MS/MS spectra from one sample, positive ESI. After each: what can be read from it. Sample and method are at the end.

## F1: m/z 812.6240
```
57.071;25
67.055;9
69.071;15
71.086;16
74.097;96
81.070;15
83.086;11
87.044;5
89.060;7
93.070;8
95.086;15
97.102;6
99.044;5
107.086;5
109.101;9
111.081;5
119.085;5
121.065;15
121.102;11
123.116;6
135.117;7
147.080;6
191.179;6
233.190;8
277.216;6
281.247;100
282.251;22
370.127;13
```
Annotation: Small ions: 147.080 C10H11O+, 121.065 C8H9O+, 119.085 C9H11+, 109.101 C8H13+, 107.086 C8H11+, 97.102 C7H13+, 95.086 C7H11+, 93.070 C7H9+, 83.086 C6H11+. It comes off at 708 s.

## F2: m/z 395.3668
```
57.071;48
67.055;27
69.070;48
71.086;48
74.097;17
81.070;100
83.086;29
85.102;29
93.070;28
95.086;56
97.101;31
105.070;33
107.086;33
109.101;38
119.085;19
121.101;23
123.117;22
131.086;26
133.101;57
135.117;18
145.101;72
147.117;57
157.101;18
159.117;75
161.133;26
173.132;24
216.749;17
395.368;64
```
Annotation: Ion C29H47+, likely [M+H-2H2O]+ of C29H50O2; structure open. Likely class: Steroids and steroid derivatives. (p = 0.86). It comes off at 717 s.
Peak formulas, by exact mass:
- 395.368 = C29H47+ precursor
- 161.133 = C12H17+
- 119.085 = C9H11+
- 109.101 = C8H13+
- 107.086 = C8H11+
- 105.070 = C8H9+
- 97.101 = C7H13+
- 95.086 = C7H11+
- 93.070 = C7H9+
- 85.102 = C6H13+
- 83.086 = C6H11+
- 81.070 = C6H9+
- 71.086 = C5H11+
- 69.070 = C5H9+
- 67.055 = C5H7+
- 57.071 = C4H9+

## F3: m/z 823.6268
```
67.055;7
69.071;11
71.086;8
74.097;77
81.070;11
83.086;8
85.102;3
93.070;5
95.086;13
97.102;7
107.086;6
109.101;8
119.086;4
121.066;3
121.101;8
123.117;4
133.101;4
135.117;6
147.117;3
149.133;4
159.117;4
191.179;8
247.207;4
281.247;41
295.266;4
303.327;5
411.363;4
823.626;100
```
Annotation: Small ions: 109.101 C8H13+, 97.102 C7H13+, 95.086 C7H11+, 93.070 C7H9+, 83.086 C6H11+, 81.070 C6H9+, 74.097 C4H12N+. It comes off at 717 s.

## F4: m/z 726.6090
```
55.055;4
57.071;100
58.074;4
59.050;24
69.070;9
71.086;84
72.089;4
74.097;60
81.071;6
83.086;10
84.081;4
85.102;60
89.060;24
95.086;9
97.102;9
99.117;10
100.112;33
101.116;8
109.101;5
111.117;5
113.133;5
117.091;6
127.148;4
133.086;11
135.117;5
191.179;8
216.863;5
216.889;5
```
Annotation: Small ions: 117.091 C6H13O2+, 113.133 C8H17+, 111.117 C8H15+, 109.101 C8H13+, 100.112 C6H14N+, 99.117 C7H15+, 97.102 C7H13+, 95.086 C7H11+, 89.060 C4H9O2+, 85.102 C6H13+, 83.086 C6H11+, 74.097 C4H12N+. It comes off at 714 s.

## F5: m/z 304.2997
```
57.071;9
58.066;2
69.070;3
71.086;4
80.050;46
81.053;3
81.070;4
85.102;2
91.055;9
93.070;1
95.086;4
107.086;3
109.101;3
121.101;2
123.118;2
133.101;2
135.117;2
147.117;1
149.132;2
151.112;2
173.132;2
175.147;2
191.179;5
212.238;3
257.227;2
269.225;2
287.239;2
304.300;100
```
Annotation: Likely Cetylpyridinium, CCCCCCCCCCCCCCCC[n+]1ccccc1 or a close isomer (C21H38N, [M]+). Likely class: Pyridines and derivatives. A better scan would help confirm this. (p = 0.86). It comes off at 712 s.
Candidates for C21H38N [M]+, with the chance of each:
- Cetylpyridinium, CCCCCCCCCCCCCCCC[n+]1ccccc1 0.86
- none of these 0.14
Peak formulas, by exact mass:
- 304.300 = C21H38N+ precursor
- 212.238 = C14H30N+ (loss of C7H8)
- 191.179 = C14H23+
- 175.147 = C13H19+
- 149.132 = C11H17+
- 109.101 = C8H13+
- 107.086 = C8H11+
- 95.086 = C7H11+
- 91.055 = C7H7+
- 85.102 = C6H13+
- 81.070 = C6H9+
- 80.050 = C5H6N+
- 71.086 = C5H11+
- 69.070 = C5H9+
- 58.066 = C3H8N+
- 57.071 = C4H9+

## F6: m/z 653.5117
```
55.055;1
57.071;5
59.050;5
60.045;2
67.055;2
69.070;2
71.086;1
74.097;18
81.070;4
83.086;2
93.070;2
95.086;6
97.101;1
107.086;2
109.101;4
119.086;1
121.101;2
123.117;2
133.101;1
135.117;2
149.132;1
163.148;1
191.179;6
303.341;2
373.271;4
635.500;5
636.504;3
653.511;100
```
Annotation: Ion C37H69N2O7+, likely [M+H]+ of C37H68N2O7; structure open. A better scan would help confirm this. (p = 0.73). It comes off at 706 s.
Candidates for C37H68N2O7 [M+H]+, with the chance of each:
- CC(C)CCCCCCCC=CCCC(=O)OC(CCCCCCCCCCCC(C)C)CC(=O)NCC(=O)NC(CO)C(=O)O 0.23
- CCCCCC=CCCCCCCCC(=O)OC(CCCCCCCC)CCCCCCCC(=O)NCC(=O)NC(CO)C(=O)O 0.06
- none of these 0.71
Peak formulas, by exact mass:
- 653.511 = C37H69N2O7+ precursor
- 635.500 = C37H67N2O6+ (loss of H2O)
- 373.271 = C19H37N2O5+
- 191.179 = C14H23+
- 163.148 = C12H19+
- 149.132 = C11H17+
- 119.086 = C9H11+
- 109.101 = C8H13+
- 107.086 = C8H11+
- 97.101 = C7H13+
- 95.086 = C7H11+
- 93.070 = C7H9+
- 83.086 = C6H11+
- 81.070 = C6H9+
- 74.097 = C4H12N+
- 71.086 = C5H11+
- 69.070 = C5H9+
- 67.055 = C5H7+
- 60.045 = C2H6NO+
- 59.050 = C3H7O+
- 57.071 = C4H9+
- 55.055 = C4H7+

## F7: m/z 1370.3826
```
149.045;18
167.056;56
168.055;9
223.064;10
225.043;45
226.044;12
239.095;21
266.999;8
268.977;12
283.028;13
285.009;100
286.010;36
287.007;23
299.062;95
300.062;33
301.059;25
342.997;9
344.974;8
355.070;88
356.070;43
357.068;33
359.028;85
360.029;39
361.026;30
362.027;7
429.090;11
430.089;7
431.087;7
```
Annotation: Reads as siloxane background ion. (p = 0.95). It comes off at 714 s.

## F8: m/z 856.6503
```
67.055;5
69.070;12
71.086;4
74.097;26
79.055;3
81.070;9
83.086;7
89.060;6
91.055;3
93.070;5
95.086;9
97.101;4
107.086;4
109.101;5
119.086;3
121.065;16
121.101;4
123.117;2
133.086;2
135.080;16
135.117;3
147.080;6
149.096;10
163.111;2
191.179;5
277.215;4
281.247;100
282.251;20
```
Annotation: Small ions: 135.080 C9H11O+, 121.065 C8H9O+, 109.101 C8H13+, 95.086 C7H11+, 89.060 C4H9O2+, 83.086 C6H11+, 81.070 C6H9+, 74.097 C4H12N+. It comes off at 707 s.

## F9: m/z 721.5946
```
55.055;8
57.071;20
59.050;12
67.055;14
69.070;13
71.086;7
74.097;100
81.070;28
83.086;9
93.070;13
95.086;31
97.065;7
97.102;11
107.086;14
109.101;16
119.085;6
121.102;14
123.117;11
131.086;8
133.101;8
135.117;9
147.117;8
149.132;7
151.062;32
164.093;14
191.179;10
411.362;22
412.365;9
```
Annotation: Small ions: 164.093 C7H10N5+, 151.062 C6H7N4O+, 119.085 C9H11+, 109.101 C8H13+, 107.086 C8H11+, 97.102 C7H13+, 97.065 C6H9O+, 95.086 C7H11+, 93.070 C7H9+, 83.086 C6H11+, 81.070 C6H9+, 74.097 C4H12N+, 71.086 C5H11+, 69.070 C5H9+. It comes off at 717 s.

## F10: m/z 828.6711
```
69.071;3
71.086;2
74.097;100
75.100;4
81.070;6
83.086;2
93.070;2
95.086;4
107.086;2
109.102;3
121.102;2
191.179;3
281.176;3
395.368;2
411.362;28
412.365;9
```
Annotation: Small ions: 81.070 C6H9+, 74.097 C4H12N+. It comes off at 717 s.

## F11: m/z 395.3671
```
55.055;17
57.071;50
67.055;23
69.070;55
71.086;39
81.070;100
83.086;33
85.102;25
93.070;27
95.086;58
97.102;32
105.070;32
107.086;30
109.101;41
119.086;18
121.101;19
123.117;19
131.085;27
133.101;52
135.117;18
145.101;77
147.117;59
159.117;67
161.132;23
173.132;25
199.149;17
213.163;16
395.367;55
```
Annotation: Ion C29H47+, likely [M+H-2H2O]+ of C29H50O2; structure open. Likely class: Steroids and steroid derivatives. (p = 0.86). It comes off at 706 s.
Peak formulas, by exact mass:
- 395.367 = C29H47+ precursor
- 213.163 = C16H21+
- 199.149 = C15H19+
- 161.132 = C12H17+
- 119.086 = C9H11+
- 109.101 = C8H13+
- 107.086 = C8H11+
- 105.070 = C8H9+
- 97.102 = C7H13+
- 95.086 = C7H11+
- 93.070 = C7H9+
- 85.102 = C6H13+
- 83.086 = C6H11+
- 81.070 = C6H9+
- 71.086 = C5H11+
- 69.070 = C5H9+
- 67.055 = C5H7+
- 57.071 = C4H9+
- 55.055 = C4H7+

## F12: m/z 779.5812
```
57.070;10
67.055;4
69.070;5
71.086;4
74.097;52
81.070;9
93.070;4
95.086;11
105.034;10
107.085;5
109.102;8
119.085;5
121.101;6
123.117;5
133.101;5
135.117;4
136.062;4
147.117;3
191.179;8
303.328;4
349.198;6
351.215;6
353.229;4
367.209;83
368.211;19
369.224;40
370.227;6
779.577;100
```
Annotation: Small ions: 119.085 C9H11+, 109.102 C8H13+, 107.085 C8H11+, 95.086 C7H11+, 93.070 C7H9+, 81.070 C6H9+, 74.097 C4H12N+, 69.070 C5H9+, 67.055 C5H7+. It comes off at 714 s.

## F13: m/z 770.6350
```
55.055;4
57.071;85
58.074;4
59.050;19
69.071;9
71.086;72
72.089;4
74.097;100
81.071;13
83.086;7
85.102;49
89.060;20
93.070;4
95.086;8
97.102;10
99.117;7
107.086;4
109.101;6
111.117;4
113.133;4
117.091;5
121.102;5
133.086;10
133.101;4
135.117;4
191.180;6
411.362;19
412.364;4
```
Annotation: Tentative composition C41H88NO11+. (p = 0.77). It comes off at 713 s.
Peak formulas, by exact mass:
- 411.362 = C29H47O+
- 191.180 = C14H23+
- 117.091 = C6H13O2+
- 113.133 = C8H17+
- 111.117 = C8H15+
- 109.101 = C8H13+
- 107.086 = C8H11+
- 99.117 = C7H15+
- 97.102 = C7H13+
- 95.086 = C7H11+
- 93.070 = C7H9+
- 85.102 = C6H13+
- 83.086 = C6H11+
- 81.071 = C6H9+
- 71.086 = C5H11+
- 69.071 = C5H9+
- 59.050 = C3H7O+
- 57.071 = C4H9+
- 55.055 = C4H7+

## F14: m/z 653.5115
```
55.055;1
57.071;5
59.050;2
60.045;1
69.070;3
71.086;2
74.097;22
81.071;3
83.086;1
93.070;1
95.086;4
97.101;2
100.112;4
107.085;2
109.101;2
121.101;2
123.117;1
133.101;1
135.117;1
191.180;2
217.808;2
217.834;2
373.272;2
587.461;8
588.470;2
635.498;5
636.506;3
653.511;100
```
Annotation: Small ions: 109.101 C8H13+, 107.085 C8H11+, 100.112 C6H14N+, 97.101 C7H13+, 95.086 C7H11+, 93.070 C7H9+, 71.086 C5H11+, 69.070 C5H9+. It comes off at 712 s.

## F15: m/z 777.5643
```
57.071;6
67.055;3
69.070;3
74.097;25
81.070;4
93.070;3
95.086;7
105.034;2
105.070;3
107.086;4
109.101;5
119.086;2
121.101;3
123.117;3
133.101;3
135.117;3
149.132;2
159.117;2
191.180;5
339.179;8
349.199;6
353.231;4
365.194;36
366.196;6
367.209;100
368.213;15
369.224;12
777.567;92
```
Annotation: Small ions: 109.101 C8H13+, 95.086 C7H11+. It comes off at 714 s.

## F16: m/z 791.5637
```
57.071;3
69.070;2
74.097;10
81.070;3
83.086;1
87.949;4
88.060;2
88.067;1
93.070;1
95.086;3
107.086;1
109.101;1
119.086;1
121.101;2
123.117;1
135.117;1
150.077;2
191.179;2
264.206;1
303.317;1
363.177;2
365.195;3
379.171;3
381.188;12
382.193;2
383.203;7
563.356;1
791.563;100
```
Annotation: Tentative composition C41H84KO11+. Another ion of the same compound would help confirm this. It comes off at 705 s.

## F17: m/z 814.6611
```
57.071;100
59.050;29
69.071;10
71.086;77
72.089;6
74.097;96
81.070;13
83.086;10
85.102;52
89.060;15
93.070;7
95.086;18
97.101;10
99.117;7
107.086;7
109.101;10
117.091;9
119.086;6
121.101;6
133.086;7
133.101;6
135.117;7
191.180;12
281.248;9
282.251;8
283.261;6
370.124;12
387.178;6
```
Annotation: Tentative composition C43H92NO12+. The call may need more than this one scan. (p = 0.53). It comes off at 704 s.
Peak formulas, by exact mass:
- 281.248 = C18H33O2+
- 191.180 = C14H23+
- 119.086 = C9H11+
- 117.091 = C6H13O2+
- 109.101 = C8H13+
- 107.086 = C8H11+
- 99.117 = C7H15+
- 97.101 = C7H13+
- 95.086 = C7H11+
- 93.070 = C7H9+
- 85.102 = C6H13+
- 83.086 = C6H11+
- 81.070 = C6H9+
- 71.086 = C5H11+
- 69.071 = C5H9+
- 59.050 = C3H7O+
- 57.071 = C4H9+

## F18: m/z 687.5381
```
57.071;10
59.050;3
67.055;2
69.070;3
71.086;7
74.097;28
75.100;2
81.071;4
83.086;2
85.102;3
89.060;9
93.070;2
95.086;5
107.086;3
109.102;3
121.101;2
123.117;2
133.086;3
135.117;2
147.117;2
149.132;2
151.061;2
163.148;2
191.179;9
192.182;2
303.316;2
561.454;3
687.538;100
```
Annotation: Ion C37H76NaO9+, likely [M+Na]+ of C37H76O9; structure open. Likely class: Organooxygen compounds. Another ion of the same compound would help confirm this. (p = 0.87). It comes off at 716 s.
Peak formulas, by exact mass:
- 687.538 = C37H76NaO9+ precursor
- 191.179 = C14H23+
- 163.148 = C12H19+
- 151.061 = C5H11O5+
- 149.132 = C11H17+
- 109.102 = C8H13+
- 107.086 = C8H11+
- 95.086 = C7H11+
- 93.070 = C7H9+
- 85.102 = C6H13+
- 83.086 = C6H11+
- 81.071 = C6H9+
- 71.086 = C5H11+
- 69.070 = C5H9+
- 67.055 = C5H7+
- 59.050 = C3H7O+
- 57.071 = C4H9+

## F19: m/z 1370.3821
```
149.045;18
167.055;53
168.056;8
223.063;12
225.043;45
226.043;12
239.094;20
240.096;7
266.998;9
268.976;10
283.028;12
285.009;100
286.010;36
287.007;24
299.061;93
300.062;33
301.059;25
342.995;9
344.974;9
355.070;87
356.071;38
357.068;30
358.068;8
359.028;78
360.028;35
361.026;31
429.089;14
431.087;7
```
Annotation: Reads as siloxane background ion. (p = 0.95). It comes off at 708 s.

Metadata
Source given for the study: environmental samples
MS platform: Q Exactive HF
Preparation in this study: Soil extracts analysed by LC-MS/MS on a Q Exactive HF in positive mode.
Method: positive mode LC-MS/MS, Q Exactive HF
Setting: forest
Material: forest soil
Dataset: Tuebingen Forest Soil Meta-Metabolome
